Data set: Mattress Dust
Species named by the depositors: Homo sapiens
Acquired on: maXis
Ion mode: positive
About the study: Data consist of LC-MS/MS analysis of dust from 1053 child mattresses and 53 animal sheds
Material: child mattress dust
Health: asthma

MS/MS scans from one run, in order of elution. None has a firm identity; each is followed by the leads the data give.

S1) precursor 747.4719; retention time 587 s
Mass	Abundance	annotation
133.085	9.6
135.106	3.4
144.076	8.5
146.093	3.1
166.089	8.1
177.111	15.9
188.103	5.2
210.113	4.4
221.133	4.1
232.127	3.5
311.295	100.0	C20H39O2+
312.299	20.6
333.185	4.3
375.205	3.2
377.218	4.8
421.239	4.3	C20H37O9+
422.241	4.0
471.289	3.6
515.327	3.7
527.350	5.3
Result: Ion formula probably C39H71O11S+. (p = 0.54).
Possible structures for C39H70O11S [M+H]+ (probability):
- CCCCCCCCCCCCCCCCCC(=O)OCCOCCOCCOCCOCCOCCOCCOS(=O)(=O)c1ccc(C)cc1 (11%)
- none of these (89%)

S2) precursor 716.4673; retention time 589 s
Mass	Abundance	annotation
133.086	12.8
144.076	11.6
166.089	12.1
175.092	3.1
177.112	9.4
188.103	8.3
232.129	4.1
254.139	3.5
311.293	100.0	C20H39O2+
312.297	27.2
333.188	4.7
377.212	8.5
421.237	4.3
595.333	3.3
716.457	36.5	C34H70NO12S+ (precursor)
Result: Tentatively CCCCCCCCC=CCCCCCCCCOCCOCCOCCOCCOCCOCCOCCOC(=O)CS(=O)(=O)O or a related isomer (C34H66O12S, [M+NH4]+). A better scan would help confirm this. (p = 0.70).
Possible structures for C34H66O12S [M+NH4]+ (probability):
- CCCCCCCCC=CCCCCCCCCOCCOCCOCCOCCOCCOCCOCCOC(=O)CS(=O)(=O)O (70%)
- none of these (30%)

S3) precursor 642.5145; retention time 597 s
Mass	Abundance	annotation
102.067	6.4
117.088	6.4
133.086	43.0
134.089	4.8
135.097	4.7
144.077	11.3
166.088	15.1
177.112	38.0
188.102	7.0
199.092	4.6
211.239	6.6
221.139	5.4
266.165	3.8
299.289	8.2
311.294	100.0	C20H39O2+
312.297	34.4
313.299	9.2
333.182	7.9
343.247	4.7	C19H35O5+
377.214	10.3
415.250	8.0	C18H39O10+
419.224	3.9
421.236	6.0
457.283	5.1
569.317	5.9
613.340	4.7
625.483	7.0	C33H69O10+ (loss of NH3)
626.491	4.5
Result: Likely formula C33H68O10 ([M+NH4]+, ion C33H72NO10+). (p = 0.81).
Possible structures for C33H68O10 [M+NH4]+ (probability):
- CCCCCCCCCCCCCCCOCCOCCOCCOCCOCCOCCOCCOCCOCCO (28%)
- none of these (72%)

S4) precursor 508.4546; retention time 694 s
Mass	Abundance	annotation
142.942	19.0
171.138	100.0	C10H19O2+
227.203	29.5	C14H27O2+
Result: Likely formula C28H58O6 ([M+NH4]+, ion C28H62NO6+). A better scan would help confirm this. (p = 0.88).
Possible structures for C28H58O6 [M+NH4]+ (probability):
- 2-[2-[2-[2-(2-octadecoxyethoxy)ethoxy]ethoxy]ethoxy]ethanol, CCCCCCCCCCCCCCCCCCOCCOCCOCCOCCOCCO (36%)
- none of these (64%)

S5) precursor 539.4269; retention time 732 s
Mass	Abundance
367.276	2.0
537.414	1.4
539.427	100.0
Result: Ion formula probably C30H60NaO6+. Another ion of the same compound would help confirm this.
